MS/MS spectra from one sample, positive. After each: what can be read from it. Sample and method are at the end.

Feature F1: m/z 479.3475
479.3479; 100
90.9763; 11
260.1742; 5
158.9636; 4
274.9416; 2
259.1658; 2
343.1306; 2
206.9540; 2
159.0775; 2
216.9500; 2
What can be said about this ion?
Ion formula probably C30H48NaO3+. It comes off at 6.1 min.

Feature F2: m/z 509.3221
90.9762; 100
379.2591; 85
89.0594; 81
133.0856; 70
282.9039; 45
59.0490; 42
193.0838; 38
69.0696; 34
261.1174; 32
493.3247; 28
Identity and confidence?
Small ions: 133.0856 C6H13O3+, 89.0594 C4H9O2+, 69.0696 C5H9+, 59.0490 C3H7O+. Often a marker: 133.0856 (polyethylene glycol unit), 89.0594 (polyethylene glycol unit); isomers are possible. It comes off at 6.1 min.

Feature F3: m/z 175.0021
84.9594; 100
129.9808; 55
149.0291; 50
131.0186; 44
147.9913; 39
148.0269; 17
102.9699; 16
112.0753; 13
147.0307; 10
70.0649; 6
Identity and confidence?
Reads as metal adduct ion. Confidence 0.57. It comes off at 6.0 min.

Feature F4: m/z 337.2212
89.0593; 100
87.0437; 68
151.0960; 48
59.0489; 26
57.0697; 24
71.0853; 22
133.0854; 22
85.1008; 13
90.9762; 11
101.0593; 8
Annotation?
Likely formula C16H32O7 ([M+H]+, ion C16H33O7+). Confidence 0.88. It comes off at 6.2 min.
Assigned peaks: 57.0697: C4H9+ | 59.0489: C3H7O+ | 71.0853: C5H11+ | 85.1008: C6H13+ | 87.0437: C4H7O2+ | 89.0593: C4H9O2+ | 101.0593: C5H9O2+ | 133.0854: C6H13O3+ | 151.0960: C6H15O4+

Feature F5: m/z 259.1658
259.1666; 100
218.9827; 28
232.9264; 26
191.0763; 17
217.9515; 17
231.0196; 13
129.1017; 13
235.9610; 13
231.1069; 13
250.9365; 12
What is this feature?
Small ions: 129.1017 C6H13N2O+. It comes off at 6.1 min.

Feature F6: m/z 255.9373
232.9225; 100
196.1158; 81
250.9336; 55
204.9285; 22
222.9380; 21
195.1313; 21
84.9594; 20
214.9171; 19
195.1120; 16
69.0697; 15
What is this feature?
Reads as inorganic or metal-containing ion. Confidence 0.80. It comes off at 6.2 min.

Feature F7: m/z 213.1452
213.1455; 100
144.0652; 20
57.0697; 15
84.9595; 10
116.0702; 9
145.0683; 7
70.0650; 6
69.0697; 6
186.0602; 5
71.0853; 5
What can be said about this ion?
Small ions: 71.0853 C5H11+, 57.0697 C4H9+. It comes off at 6.0 min.

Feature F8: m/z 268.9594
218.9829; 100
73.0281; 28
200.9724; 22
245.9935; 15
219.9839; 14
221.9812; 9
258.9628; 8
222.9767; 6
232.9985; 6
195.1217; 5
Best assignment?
No annotation. It comes off at 6.1 min.

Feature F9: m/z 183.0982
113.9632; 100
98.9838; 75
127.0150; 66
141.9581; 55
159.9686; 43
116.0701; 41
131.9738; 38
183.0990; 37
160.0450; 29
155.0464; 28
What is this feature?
Ion formula probably C6H11N6O+. The call may need more than this one scan. Some main peaks are unassigned, so the spectrum may be mixed. It comes off at 6.2 min.

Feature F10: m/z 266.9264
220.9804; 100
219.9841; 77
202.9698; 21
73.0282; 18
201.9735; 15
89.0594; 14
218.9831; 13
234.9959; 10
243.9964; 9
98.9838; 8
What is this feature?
Unknown. It comes off at 6.1 min.

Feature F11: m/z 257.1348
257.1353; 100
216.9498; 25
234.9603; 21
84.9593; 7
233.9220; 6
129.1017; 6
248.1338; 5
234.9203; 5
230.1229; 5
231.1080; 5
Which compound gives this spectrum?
Precursor loses HCN to 230.1229. Small ions: 129.1017 C6H13N2O+. It comes off at 6.2 min.

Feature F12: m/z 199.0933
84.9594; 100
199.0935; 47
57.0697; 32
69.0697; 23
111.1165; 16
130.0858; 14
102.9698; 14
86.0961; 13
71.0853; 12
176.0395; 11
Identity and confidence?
Small ions: 130.0858 C6H12NO2+, 71.0853 C5H11+, 69.0697 C5H9+, 57.0697 C4H9+. It comes off at 6.2 min.

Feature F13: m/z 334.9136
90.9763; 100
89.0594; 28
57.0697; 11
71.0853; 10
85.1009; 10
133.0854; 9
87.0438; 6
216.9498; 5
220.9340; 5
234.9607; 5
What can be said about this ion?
Small ions: 133.0854 C6H13O3+, 89.0594 C4H9O2+, 87.0438 C4H7O2+, 85.1009 C6H13+, 71.0853 C5H11+, 57.0697 C4H9+. Often a marker: 89.0594 (polyethylene glycol unit); isomers are possible. It comes off at 6.0 min.

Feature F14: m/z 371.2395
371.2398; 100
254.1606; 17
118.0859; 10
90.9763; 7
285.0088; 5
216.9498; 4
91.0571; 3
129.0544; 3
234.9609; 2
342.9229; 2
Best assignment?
Small ions: 129.0544 C6H9O3+, 118.0859 C5H12NO2+. It comes off at 6.2 min.

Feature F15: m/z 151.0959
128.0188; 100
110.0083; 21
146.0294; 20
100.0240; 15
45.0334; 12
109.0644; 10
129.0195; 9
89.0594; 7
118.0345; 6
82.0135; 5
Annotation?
Ion formula probably C6H15O4+. Some main peaks are unassigned, so the spectrum may be mixed. It comes off at 6.2 min.

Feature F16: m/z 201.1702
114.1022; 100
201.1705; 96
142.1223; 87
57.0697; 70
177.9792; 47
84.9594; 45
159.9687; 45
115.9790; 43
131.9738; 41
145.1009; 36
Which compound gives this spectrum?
Likely formula C9H20N4O ([M+H]+, ion C9H21N4O+). It comes off at 6.2 min.

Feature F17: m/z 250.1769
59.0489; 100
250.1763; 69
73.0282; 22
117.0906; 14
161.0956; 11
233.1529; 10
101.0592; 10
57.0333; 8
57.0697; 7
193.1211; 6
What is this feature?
Small ions: 117.0906 C6H13O2+, 101.0592 C5H9O2+, 73.0282 C3H5O2+, 59.0489 C3H7O+, 57.0697 C4H9+, 57.0333 C3H5O+. It comes off at 6.2 min.

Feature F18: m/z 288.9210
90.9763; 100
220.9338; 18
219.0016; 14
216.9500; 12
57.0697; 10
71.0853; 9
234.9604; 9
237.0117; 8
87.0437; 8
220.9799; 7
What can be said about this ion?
Small ions: 87.0437 C4H7O2+, 71.0853 C5H11+, 57.0697 C4H9+. It comes off at 6.0 min.

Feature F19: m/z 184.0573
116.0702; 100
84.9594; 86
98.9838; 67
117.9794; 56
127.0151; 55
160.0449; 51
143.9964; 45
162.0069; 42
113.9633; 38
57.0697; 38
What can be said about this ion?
Ion formula probably C6H11NNaO4+. Some main peaks are unassigned, so the spectrum may be mixed. It comes off at 6.0 min.

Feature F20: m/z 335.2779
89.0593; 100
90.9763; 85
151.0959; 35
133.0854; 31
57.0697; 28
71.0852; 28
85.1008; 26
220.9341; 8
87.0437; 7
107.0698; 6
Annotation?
[M+H]+ of C18H38O5; a weak lead is 2-[2-[2-(2-decoxyethoxy)ethoxy]ethoxy]ethanol, CCCCCCCCCCOCCOCCOCCOCCO or something close to it. Class: Organooxygen compounds. Confidence 0.65. It comes off at 6.2 min.
Assigned peaks: 57.0697: C4H9+ | 71.0852: C5H11+ | 85.1008: C6H13+ | 87.0437: C4H7O2+ | 107.0698: C4H11O3+ | 151.0959: C6H15O4+
Structure candidates for C18H38O5 [M+H]+, most likely first: 2-[2-[2-(2-decoxyethoxy)ethoxy]ethoxy]ethanol, CCCCCCCCCCOCCOCCOCCOCCO: 0.65 | something else: 0.35

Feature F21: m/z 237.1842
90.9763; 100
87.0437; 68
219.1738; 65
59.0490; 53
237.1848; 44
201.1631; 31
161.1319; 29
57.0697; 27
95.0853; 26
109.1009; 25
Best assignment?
Likely formula C15H24O2 ([M+H]+, ion C15H25O2+). Confidence 0.95. It comes off at 6.2 min.
Assigned peaks: 57.0697: C4H9+ | 59.0490: C3H7O+ | 87.0437: C4H7O2+ | 95.0853: C7H11+ | 109.1009: C8H13+ | 161.1319: C12H17+ | 201.1631: C15H21+ | 219.1738: C15H23O+ | 237.1848: C15H25O2+ precursor

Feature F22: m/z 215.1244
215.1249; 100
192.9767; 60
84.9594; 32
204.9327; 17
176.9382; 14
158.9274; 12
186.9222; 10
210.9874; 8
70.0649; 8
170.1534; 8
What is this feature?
No annotation. It comes off at 6.0 min.

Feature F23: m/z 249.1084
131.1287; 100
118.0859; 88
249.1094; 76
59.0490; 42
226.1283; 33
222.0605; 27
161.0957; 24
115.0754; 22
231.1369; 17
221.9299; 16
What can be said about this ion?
Small ions: 118.0859 C5H12NO2+, 115.0754 C6H11O2+, 59.0490 C3H7O+. It comes off at 6.2 min.

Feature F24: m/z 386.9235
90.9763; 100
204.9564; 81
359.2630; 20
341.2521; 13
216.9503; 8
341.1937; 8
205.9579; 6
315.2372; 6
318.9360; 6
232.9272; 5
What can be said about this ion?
Reads as inorganic or metal-containing ion. Confidence 0.80. It comes off at 6.0 min.

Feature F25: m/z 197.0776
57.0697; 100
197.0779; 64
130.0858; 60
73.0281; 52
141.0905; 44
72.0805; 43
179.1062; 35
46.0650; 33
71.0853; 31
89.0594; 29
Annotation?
Small ions: 141.0905 C8H13O2+, 130.0858 C6H12NO2+, 89.0594 C4H9O2+, 73.0281 C3H5O2+, 71.0853 C5H11+, 57.0697 C4H9+. Often a marker: 89.0594 (polyethylene glycol unit); isomers are possible. It comes off at 6.2 min.

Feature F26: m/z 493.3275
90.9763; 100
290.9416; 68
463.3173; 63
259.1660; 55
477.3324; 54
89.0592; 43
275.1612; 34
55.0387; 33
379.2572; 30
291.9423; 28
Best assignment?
Precursor loses CH2O to 463.3173. Small ions: 89.0592 C4H9O2+. Often a marker: 89.0592 (polyethylene glycol unit); isomers are possible. It comes off at 6.1 min.

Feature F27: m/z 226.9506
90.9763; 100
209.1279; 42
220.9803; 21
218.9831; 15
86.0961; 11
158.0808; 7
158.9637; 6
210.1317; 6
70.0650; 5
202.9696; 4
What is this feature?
Reads as salt cluster ion (C3H3O6Na4+). Confidence 0.94. It comes off at 6.0 min.

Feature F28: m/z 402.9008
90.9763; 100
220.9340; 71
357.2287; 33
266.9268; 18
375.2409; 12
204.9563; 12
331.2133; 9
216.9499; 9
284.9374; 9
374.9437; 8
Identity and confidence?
Reads as inorganic or metal-containing ion. Confidence 0.80. It comes off at 6.0 min.

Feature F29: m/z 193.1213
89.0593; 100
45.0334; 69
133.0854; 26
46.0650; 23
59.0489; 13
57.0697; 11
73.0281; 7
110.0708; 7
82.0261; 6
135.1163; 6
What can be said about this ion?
Likely formula C12H16O2 ([M+H]+, ion C12H17O2+). Confidence 0.84. It comes off at 6.1 min.
Assigned peaks: 45.0334: C2H5O+ | 57.0697: C4H9+ | 59.0489: C3H7O+ | 73.0281: C3H5O2+ | 135.1163: C10H15+

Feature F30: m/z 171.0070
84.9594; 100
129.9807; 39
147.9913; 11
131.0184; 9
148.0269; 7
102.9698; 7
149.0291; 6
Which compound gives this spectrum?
Reads as calcium adduct ion (CaC4H7N2O3+). Confidence 0.87. It comes off at 6.1 min.

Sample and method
Species: Archangium primigenium
MS platform: Orbitrap Fusion
Method: Orbitrap Fusion
Project: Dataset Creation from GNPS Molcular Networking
